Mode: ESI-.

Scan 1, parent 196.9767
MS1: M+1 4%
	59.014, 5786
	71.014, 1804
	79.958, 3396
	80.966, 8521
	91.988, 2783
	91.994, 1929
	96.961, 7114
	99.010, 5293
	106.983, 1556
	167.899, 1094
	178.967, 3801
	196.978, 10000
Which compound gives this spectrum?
Losses from the precursor: H2O to 178.967. It comes off at 140 s. CE 53.

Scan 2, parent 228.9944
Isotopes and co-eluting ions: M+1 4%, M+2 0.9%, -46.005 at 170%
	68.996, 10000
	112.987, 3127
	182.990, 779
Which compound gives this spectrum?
Tentative composition C4H3F6O4-. Confidence 0.84. It comes off at 143 s. CE 53.
Fragment ions: 68.996: CF3-; 182.990: C3HF6O2-

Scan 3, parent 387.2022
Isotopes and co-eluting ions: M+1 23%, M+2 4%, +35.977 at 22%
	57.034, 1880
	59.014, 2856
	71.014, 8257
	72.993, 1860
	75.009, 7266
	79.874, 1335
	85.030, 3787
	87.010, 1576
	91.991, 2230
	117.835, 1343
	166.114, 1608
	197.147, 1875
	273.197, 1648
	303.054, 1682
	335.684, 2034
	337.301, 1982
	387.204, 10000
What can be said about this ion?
C19H31O8-; most likely C19H32O8 as [M-H]-. No structure assigned. Confidence 0.86. It comes off at 143 s. CE 53.
Fragment ions: 57.034: C3H5O-; 59.014: C2H3O2-; 71.014: C3H3O2-; 72.993: C2HO3-; 75.009: C2H3O3-; 85.030: C4H5O2-; 87.010: C3H3O3-; 387.204: C19H31O8- precursor

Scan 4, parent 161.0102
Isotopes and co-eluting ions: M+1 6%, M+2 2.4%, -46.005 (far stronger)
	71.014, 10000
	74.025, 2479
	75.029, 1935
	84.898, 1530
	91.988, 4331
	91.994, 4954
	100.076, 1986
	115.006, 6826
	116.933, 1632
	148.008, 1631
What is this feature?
Losses from the precursor: CH2O2 to 115.006. It comes off at 143 s. CE 53.

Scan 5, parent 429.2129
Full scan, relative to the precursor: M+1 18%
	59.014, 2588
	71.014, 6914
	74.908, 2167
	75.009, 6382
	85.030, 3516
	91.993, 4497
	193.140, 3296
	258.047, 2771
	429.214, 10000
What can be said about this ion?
Tentative composition C21H33O9-. Confidence 0.78. It comes off at 143 s. CE 53.
Fragment ions: 59.014: C2H3O2-; 71.014: C3H3O2-; 75.009: C2H3O3-; 85.030: C4H5O2-; 429.214: C21H33O9- precursor

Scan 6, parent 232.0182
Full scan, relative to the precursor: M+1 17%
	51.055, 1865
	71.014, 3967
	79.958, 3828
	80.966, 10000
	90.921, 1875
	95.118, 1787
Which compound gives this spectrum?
Likely inorganic or metal-containing ion. Confidence 0.80. It comes off at 143 s. CE 53.

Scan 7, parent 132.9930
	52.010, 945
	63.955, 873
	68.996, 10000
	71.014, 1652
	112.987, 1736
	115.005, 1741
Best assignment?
No annotation. The spectrum may be mixed. It comes off at 144 s. CE 53.

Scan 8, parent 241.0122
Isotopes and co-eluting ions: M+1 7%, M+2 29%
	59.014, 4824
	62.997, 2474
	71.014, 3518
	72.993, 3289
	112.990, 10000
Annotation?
Tentative composition C7H10ClO7-. Another ion of the same compound would help confirm this. Some main peaks are unassigned, so the spectrum may be mixed. It comes off at 146 s. CE 53.

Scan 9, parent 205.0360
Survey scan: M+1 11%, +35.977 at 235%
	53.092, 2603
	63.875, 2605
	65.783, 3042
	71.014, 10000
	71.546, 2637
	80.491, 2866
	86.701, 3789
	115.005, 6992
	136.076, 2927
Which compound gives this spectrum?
C7H9O7-; most likely C7H10O7 as [M-H]-. No structure assigned. Some main peaks are unassigned, so the spectrum may be mixed. It comes off at 146 s. CE 53.

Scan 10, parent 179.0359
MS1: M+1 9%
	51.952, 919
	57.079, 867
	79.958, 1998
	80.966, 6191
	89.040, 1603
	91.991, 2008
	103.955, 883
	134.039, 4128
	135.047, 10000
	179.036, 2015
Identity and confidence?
Losses from the precursor: CO2 to 135.047. It comes off at 147 s. CE 53.

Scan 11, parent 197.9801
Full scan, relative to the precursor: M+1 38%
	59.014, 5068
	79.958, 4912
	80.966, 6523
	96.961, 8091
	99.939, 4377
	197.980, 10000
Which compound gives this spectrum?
Likely inorganic or metal-containing ion. Confidence 0.65. It comes off at 147 s. CE 53.

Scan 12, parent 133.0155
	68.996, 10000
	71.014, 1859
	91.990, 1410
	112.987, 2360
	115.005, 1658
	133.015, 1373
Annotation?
No annotation. The spectrum may be mixed. It comes off at 147 s. CE 53.

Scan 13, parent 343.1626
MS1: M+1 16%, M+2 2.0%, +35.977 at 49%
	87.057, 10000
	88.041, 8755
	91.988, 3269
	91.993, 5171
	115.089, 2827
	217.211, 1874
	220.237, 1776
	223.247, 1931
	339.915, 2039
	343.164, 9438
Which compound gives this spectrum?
Composition C14H23N4O6-; not identified further. This scan alone may not settle the call. It comes off at 150 s. CE 53.

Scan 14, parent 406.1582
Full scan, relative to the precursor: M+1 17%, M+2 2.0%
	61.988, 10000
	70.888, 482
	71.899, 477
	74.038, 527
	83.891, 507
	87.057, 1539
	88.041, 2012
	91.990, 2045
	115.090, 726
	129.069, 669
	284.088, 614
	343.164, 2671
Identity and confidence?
No annotation. It comes off at 150 s. CE 53.

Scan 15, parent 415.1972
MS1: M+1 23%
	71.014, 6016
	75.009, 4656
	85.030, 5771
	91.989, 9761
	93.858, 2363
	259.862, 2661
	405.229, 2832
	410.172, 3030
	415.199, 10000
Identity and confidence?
Composition C20H31O9-; not identified further. This scan alone may not settle the call. It comes off at 150 s. CE 53.

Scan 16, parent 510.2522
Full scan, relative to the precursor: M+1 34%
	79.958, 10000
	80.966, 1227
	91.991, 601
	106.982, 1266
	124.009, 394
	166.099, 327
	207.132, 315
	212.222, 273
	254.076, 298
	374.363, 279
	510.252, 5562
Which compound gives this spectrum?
Tentative composition C26H40NO7S-. Likely class: Steroids and steroid derivatives. Confidence 0.68. It comes off at 150 s. CE 53.
Fragment ions: 80.966: HO3S-; 106.982: C2H3O3S-; 510.252: C26H40NO7S- precursor

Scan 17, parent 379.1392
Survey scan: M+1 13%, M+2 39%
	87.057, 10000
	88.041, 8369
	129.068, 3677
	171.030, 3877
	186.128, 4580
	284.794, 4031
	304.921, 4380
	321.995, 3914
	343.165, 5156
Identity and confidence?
Composition C14H24ClN4O6-; not identified further. Another ion of the same compound would help confirm this. It comes off at 150 s. CE 53.

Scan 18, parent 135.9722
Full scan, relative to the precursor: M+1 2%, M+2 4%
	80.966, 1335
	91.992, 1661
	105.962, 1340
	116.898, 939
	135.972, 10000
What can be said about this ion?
Likely inorganic or metal-containing ion. This scan alone may not settle the call. Confidence 0.78. It comes off at 153 s. CE 53.

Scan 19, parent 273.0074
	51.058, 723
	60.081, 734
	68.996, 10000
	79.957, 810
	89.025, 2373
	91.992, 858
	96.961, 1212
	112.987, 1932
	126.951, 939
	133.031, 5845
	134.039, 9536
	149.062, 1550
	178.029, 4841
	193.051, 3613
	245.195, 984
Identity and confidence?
C10H9O7S-; most likely C10H10O7S as [M-H]-. No structure assigned. Some main peaks are unassigned, so the spectrum may be mixed. The spectrum may be mixed. It comes off at 153 s. CE 53.

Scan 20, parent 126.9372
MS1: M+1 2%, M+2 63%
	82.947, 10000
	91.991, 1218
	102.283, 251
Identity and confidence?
Likely inorganic or metal-containing ion. This scan alone may not settle the call. Confidence 0.78. It comes off at 156 s. CE 53.

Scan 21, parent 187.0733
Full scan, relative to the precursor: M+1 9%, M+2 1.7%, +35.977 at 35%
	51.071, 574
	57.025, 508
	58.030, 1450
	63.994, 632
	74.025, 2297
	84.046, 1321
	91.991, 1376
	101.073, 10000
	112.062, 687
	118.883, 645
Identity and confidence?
Losses from the precursor: C3H2O3 to 101.073, C5H7NO3 to 58.030. It comes off at 160 s. CE 53.

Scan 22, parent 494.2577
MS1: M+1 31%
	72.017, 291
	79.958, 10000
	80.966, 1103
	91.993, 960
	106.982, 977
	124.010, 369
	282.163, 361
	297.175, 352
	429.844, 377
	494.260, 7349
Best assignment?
C26H40NO6S-; most likely C26H41NO6S as [M-H]-. No structure assigned. Likely class: Steroids and steroid derivatives. Confidence 0.87. It comes off at 160 s. CE 53.
Fragment ions: 80.966: HO3S-; 494.260: C26H40NO6S- precursor
Chance of each structure for C26H41NO6S [M-H]-: CC(=CCC(=O)NCCS(=O)(=O)O)C1CCC2C3C(O)CC4CC(=O)CCC4(C)C3CCC12C 0.06; CC(CCC(=O)NCCS(=O)(=O)O)C1CCC2C3C=CC4CC(=O)CCC4(C)C3CC(O)C12C (in silico) 0.04; other 0.90

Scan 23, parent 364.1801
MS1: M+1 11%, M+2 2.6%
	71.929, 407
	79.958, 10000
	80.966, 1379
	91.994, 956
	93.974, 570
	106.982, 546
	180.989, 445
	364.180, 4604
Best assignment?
Tentative composition C16H30NO6S-. Confidence 0.60. It comes off at 160 s. CE 53.
Fragment ions: 80.966: HO3S-; 106.982: C2H3O3S-; 364.180: C16H30NO6S- precursor
Chance of each structure for C16H31NO6S [M-H]-: O=C(O)CCCCCCCCCCCCC(=O)NCCS(=O)(=O)O (in silico) 0.10; other 0.90

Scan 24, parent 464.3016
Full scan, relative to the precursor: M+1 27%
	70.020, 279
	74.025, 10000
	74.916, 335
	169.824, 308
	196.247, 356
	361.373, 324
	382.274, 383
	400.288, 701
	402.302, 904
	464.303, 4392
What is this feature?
Likely glycocholic acid, CC(CCC(=O)NCC(=O)O)C1CCC2C3C(O)CC4CC(O)CCC4(C)C3CC(O)C12C or a close isomer (C26H43NO6, [M-H]-). Likely class: Steroids and steroid derivatives. Confidence 0.84. It comes off at 163 s. CE 53.
Fragment ions: 74.025: C2H4NO2-; 402.302: C25H40NO3-; 464.303: C26H42NO6- precursor
Chance of each structure for C26H43NO6 [M-H]-: glycohyocholic acid, CC(CCC(=O)NCC(=O)O)C1CCC2C3C(O)C(O)C4CC(O)CCC4(C)C3CCC12C 0.16; glycocholic acid, CC(CCC(=O)NCC(=O)O)C1CCC2C3C(O)CC4CC(O)CCC4(C)C3CC(O)C12C 0.15; CC(CCC(=O)NCC(=O)O)C1CCC2C3(O)CCC4CC(O)CCC4(C)C3CC(O)C12C 0.03; other 0.66

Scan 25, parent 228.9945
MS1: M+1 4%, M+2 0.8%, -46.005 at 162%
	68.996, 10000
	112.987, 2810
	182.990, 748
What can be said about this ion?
Tentative composition C4H3F6O4-. Confidence 0.84. It comes off at 166 s. CE 53.
Fragment ions: 68.996: CF3-; 182.990: C3HF6O2-

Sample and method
MS platform: Thermo Q Exactive Orbitrap
Run type: pooled QC
Run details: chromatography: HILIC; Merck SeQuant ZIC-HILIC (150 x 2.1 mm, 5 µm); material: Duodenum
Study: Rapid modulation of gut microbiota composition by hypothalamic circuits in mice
